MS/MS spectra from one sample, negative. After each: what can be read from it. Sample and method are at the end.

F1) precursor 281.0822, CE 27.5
281.0824:999[precursor] 263.0715:85[C17H11O3- (loss of H2O)] 239.0719:52[C15H11O3- (loss of C2H2O)] 237.0923:25 221.0622:35 213.0912:42 213.0555:20 211.0762:17 197.0607:20 193.0716:16 161.0445:19 160.0480:18 159.0445:311[C10H7O2-] 147.0449:67[C9H7O2-] 136.0478:23 135.0444:707[C8H7O2-] 133.0288:113[C8H5O2-] 130.0415:24 121.0287:92[C7H5O2-] 110.0320:28 109.0286:736 101.0235:27 93.0337:27 91.0543:97 89.0234:18 71.0126:33 65.0385:55 59.0126:327
ID: Ion C17H13O4-, likely [M-H]- of C17H14O4; structure open. (p = 0.80).

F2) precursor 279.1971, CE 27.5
279.1973:999[precursor] 261.1866:135[C17H25O2- (loss of H2O)] 242.1164:37 219.0300:13 217.1972:20[C16H25- (loss of CH2O3)] 209.1188:88[C12H17O3- (loss of C5H10)] 183.9945:9 181.1230:229[C11H17O2- (loss of C6H10O)] 165.1281:15[C11H17O-] 163.1127:10[C11H15O-] 161.0452:11 157.0860:10 121.1018:10[C9H13-] 116.9512:8 101.0235:17[C4H5O3-] 96.9588:17 94.9043:8 83.0492:13 82.9977:9 75.0074:12 71.0126:17 69.0333:16 59.0126:102
ID: Tentatively the lipid FA 17:3;O (C17H28O3, [M-H]-). (p = 0.66).

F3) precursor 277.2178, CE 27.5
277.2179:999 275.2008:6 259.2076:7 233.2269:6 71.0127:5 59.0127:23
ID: The ion is C18H29O2-.

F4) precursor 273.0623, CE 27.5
273.0622:999[precursor] 255.0524:108 211.0613:47[C10H11O5- (loss of CH2O3)] 197.0452:69[C9H9O5- (loss of C2H4O3)] 193.0500:34[C10H9O4- (loss of CH4O4)] 183.0660:115[C9H11O4- (loss of C2H2O4)] 165.0555:281[C9H9O3-] 149.0601:136[C9H9O2-] 147.0446:222[C9H7O2-] 139.0392:38 137.0599:38[C8H9O2-] 135.0444:109[C8H7O2-] 133.0287:81[C8H5O2-] 131.0493:61 125.0601:103[C7H9O2-] 123.0445:244[C7H7O2-] 119.0493:142 111.0441:74 109.0288:107[C6H5O2-] 107.0494:444[C7H7O-] 103.0027:233 95.0492:47 93.0335:172 87.0077:249 75.0075:56 73.0283:46 72.9920:476 59.0127:88
ID: Ion C11H13O8-, likely [M-H]- of C11H14O8; structure open. (p = 0.93).

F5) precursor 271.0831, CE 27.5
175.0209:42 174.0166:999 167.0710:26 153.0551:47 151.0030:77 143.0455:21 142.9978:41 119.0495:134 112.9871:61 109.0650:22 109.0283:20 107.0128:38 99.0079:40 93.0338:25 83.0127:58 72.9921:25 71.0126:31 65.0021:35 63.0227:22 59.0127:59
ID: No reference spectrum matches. Candidate ion formulas, none certain: C12H15O7- 0.27.

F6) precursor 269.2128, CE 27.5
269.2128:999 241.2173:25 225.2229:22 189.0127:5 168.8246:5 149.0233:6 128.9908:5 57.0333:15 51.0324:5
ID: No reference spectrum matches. No formula scored well. Precursor loses CO to 241.2173, CO2 to 225.2229.

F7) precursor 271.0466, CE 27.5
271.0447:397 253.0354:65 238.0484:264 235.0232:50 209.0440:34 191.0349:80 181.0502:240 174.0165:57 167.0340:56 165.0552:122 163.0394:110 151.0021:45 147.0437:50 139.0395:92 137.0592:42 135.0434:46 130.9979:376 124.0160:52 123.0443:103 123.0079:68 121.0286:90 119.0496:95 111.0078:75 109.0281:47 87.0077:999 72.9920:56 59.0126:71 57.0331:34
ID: Best ion formula, uncertain: C11H11O8-.

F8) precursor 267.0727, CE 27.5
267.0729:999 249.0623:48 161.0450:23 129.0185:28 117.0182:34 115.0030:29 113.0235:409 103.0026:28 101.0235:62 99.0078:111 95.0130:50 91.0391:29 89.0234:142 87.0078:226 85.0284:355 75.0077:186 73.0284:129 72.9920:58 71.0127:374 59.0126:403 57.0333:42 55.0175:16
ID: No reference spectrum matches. Candidate ion formulas, none certain: C10H11N4O5- 0.61. The first would be C10H12N4O5 as [M-H]-. If C10H11N4O5-: fragment formulas: 249.0623 C10H9N4O4-, 161.0450 C6H9O5-, 129.0185 C5H5O4-, 115.0030 C4H3O4-. Precursor loses H2O to 249.0623.

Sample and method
Species named by the depositors: Ormosia hosiei
Instrument: Q Exactive
Dataset: Reference metabolome of Ormosia hosiei, several tissues, redundant spectra removed
